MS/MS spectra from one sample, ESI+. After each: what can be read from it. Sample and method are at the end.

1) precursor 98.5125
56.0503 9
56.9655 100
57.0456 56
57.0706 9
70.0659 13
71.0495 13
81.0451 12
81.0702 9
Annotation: No annotation. Eluted at 480 s.

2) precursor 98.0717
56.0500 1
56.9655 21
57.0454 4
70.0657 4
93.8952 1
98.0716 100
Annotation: Fragments with one fitting formula: 70.0657 C4H8N+, 57.0454 C2H5N2+, 56.0500 C3H6N+. Eluted at 480 s.

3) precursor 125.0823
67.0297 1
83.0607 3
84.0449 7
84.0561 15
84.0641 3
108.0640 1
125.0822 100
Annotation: Fragments with one fitting formula: 84.0449 C4H6NO+, 83.0607 C4H7N2+, 67.0297 C3H3N2+. Eluted at 480 s.

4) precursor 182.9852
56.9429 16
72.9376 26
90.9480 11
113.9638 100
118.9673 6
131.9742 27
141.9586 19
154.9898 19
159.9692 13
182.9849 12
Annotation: Reads as inorganic or metal-containing ion. (p = 0.80). Eluted at 481 s.

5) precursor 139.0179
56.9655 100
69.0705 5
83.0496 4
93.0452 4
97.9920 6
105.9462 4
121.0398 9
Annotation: Probably not a sample metabolite as such: calcium adduct ion, CaC4H7N2O+. This scan alone may not settle the call. (p = 0.90). Eluted at 482 s.

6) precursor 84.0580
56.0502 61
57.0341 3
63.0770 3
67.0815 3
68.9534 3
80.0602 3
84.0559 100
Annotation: Fragments with one fitting formula: 57.0341 C3H5O+, 56.0502 C3H6N+. Eluted at 485 s.

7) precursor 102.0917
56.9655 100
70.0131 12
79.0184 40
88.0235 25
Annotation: Best ion formula, uncertain: C5H12NO+. This spectrum alone may not be enough to confirm it. Much of the strong signal is not assigned to this ion. Eluted at 486 s.

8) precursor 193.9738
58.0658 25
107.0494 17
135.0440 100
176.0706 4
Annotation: Not annotated. Eluted at 486 s.

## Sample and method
Instrument: Q Exactive Plus
Preparation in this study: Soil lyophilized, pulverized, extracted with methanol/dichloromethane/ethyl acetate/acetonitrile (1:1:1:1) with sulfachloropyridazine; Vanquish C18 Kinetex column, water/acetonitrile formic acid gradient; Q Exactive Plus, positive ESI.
Run details: run type: pooled QC; method: C18 reverse phase, positive mode, Q Exactive Plus
Project: Universtiy of Oklahoma USA soils 2019
Accession: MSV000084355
